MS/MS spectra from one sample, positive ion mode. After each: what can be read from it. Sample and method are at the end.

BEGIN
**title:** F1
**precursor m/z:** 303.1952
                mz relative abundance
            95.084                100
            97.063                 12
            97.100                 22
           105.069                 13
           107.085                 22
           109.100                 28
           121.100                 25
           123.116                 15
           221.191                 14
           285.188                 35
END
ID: Tentative composition C19H27O3+. This scan alone may not settle the call. It comes off at 8.3 min.
Annotated peaks: 123.116 = C9H15+ loss of C10H12O3 | 121.100 = C9H13+ loss of C10H14O3 | 109.100 = C8H13+ loss of C11H14O3 | 107.085 = C8H11+ loss of C11H16O3 | 105.069 = C8H9+ loss of C11H18O3 | 97.100 = C7H13+ | 97.063 = C6H9O+ | 95.084 = C7H11+

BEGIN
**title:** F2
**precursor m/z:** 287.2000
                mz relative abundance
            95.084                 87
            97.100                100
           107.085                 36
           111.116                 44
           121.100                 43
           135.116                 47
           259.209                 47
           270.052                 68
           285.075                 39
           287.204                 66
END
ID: Low-mass fragments fit 111.116 C8H15+, 97.100 C7H13+. It comes off at 8.7 min.

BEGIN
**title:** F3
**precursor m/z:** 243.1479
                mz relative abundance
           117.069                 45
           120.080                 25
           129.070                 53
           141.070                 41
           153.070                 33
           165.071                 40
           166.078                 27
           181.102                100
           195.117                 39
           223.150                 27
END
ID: Ranked ion formulas (unconfirmed): C15H19N2O+ (score 0.70, explains 71%). If right, neutral C15H18N2O, [M+H]+. Under C15H19N2O+: peaks explained: 181.102 C14H13+, 153.070 C12H9+, 141.070 C11H9+, 129.070 C10H9+, 120.080 C8H10N+, 117.069 C9H9+. It comes off at 8.4 min.

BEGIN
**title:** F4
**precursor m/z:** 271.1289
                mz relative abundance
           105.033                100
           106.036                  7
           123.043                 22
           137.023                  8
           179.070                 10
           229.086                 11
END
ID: Tentative composition C15H20NaO3+. It comes off at 8.4 min.
Annotated peaks: 179.070 = C10H11O3+ loss of C5H9Na | 137.023 = C7H5O3+ loss of C8H15Na | 123.043 = C7H7O2+ loss of C8H13NaO | 105.033 = C7H5O+ loss of C8H15NaO2

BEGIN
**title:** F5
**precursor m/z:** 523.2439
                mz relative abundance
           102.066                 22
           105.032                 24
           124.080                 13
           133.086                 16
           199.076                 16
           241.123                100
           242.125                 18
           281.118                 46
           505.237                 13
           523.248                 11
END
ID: Losses from the precursor: H2O to 505.237. Ranked ion formulas (unconfirmed): C26H39N2O7S+ (score 0.19, explains 95%); C22H39N2O12+ (score 0.09, explains 95%). It comes off at 8.4 min.

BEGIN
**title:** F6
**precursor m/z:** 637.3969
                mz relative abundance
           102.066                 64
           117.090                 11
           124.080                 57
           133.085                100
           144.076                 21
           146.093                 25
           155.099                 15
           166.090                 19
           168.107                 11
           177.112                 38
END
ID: Tentative composition C33H54N6NaO5+. Another ion of the same compound would help confirm this. It comes off at 8.6 min.
Annotated peaks: 117.090 = C6H13O2+ | 102.066 = C3H8N3O+

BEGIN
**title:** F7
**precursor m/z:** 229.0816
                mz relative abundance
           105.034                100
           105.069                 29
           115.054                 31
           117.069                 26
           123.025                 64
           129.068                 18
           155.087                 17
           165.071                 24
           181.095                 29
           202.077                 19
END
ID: Tentative composition C12H14NaO3+. It comes off at 8.4 min.
Annotated peaks: 117.069 = C9H9+ loss of C3H5NaO3 | 115.054 = C9H7+ loss of C3H7NaO3 | 105.034 = C7H5O+ loss of C5H9NaO2
Ranked candidates for C12H14O3 [M+Na]+: Ethyl methylphenylglycidate, CCOC(=O)C1OC1(C)c1ccccc1 0.46 | not listed 0.54

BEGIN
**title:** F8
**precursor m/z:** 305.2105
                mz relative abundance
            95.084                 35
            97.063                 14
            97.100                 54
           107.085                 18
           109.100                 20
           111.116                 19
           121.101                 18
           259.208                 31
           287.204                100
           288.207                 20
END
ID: Tentative composition C19H29O3+. This scan alone may not settle the call. It comes off at 8.7 min.
Annotated peaks: 121.101 = C9H13+ loss of C10H16O3 | 111.116 = C8H15+ loss of C11H14O3 | 109.100 = C8H13+ loss of C11H16O3 | 107.085 = C8H11+ loss of C11H18O3 | 97.100 = C7H13+ | 97.063 = C6H9O+ | 95.084 = C7H11+

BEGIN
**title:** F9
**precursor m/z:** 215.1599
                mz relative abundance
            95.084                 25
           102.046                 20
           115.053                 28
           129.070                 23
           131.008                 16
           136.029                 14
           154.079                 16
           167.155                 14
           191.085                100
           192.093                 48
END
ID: Low-mass fragments fit 167.155 C10H19N2+. It comes off at 8.6 min.

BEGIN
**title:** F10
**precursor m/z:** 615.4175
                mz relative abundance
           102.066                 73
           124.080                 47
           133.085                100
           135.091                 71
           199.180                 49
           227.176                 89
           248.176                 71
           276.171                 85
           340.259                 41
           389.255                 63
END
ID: Tentatively GameXPeptide F, CC(C)CC1NC(=O)C(Cc2ccc(N)cc2)NC(=O)C(CC(C)C)NC(=O)C(CC(C)C)NC(=O)C(CC(C)C)NC1=O or a related isomer (C33H54N6O5, [M+H]+). Class: Carboxylic acids and derivatives. This scan alone may not settle the call. It comes off at 8.5 min.
Annotated peaks: 389.255 = C21H33N4O3+ | 248.176 = C14H22N3O+ | 199.180 = C11H23N2O+ | 135.091 = C8H11N2+ | 102.066 = C3H8N3O+
Ranked candidates for C33H54N6O5 [M+H]+: GameXPeptide F, CC(C)CC1NC(=O)C(Cc2ccc(N)cc2)NC(=O)C(CC(C)C)NC(=O)C(CC(C)C)NC(=O)C(CC(C)C)NC1=O 0.66 | not listed 0.34

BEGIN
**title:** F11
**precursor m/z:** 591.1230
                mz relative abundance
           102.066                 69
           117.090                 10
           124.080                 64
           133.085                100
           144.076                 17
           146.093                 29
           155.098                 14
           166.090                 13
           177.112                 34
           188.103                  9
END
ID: Ion formula C32H24NaO10+; adduct and structure open. It comes off at 8.6 min.

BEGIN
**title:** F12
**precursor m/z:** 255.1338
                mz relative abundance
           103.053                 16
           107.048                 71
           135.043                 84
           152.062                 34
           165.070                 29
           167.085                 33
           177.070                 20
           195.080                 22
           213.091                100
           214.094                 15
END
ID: Ranked ion formulas (unconfirmed): C17H19O2+ (score 0.40, explains 88%). It comes off at 8.8 min.

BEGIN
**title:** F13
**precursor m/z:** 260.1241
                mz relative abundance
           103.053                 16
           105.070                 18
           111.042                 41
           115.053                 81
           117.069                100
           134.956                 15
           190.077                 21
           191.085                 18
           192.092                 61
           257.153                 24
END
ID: Tentative composition C15H18NO3+. This scan alone may not settle the call. It comes off at 8.6 min.
Annotated peaks: 117.069 = C9H9+ loss of C6H9NO3 | 115.053 = C9H7+ loss of C6H11NO3 | 111.042 = C6H7O2+ loss of C9H11NO | 105.070 = C8H9+ loss of C7H9NO3 | 103.053 = C8H7+ loss of C7H11NO3

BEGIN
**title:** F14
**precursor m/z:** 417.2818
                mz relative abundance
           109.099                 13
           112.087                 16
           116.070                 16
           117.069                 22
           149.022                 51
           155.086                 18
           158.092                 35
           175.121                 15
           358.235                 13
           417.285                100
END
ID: Ranked ion formulas (unconfirmed): C23H37N4O3+ (score 0.54, explains 84%). If right, neutral C23H36N4O3, [M+H]+. Under C23H37N4O3+: peaks explained: 358.235 C22H32NO3+, 175.121 C11H15N2+, 158.092 C6H12N3O2+, 155.086 C12H11+, 149.022 C8H5O3+, 117.069 C9H9+, 116.070 C5H10NO2+, 112.087 C5H10N3+, 109.099 C8H13+. It comes off at 8.3 min.

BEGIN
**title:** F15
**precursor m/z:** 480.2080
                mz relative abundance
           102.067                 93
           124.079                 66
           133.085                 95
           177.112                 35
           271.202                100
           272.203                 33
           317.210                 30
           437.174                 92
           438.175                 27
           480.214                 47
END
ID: Tentative composition C22H36NNaO7P+. Another ion of the same compound would help confirm this. It comes off at 8.7 min.

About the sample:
Organism: Photorhabdus or Xenorhabdus
MS platform: impact
Preparation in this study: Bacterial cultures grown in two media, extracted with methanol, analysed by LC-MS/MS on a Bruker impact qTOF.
Material: bacterial culture extract
Method: Bruker impact qTOF LC-MS/MS
Extract: methanol
Data set: PhotoXeno Thai screen
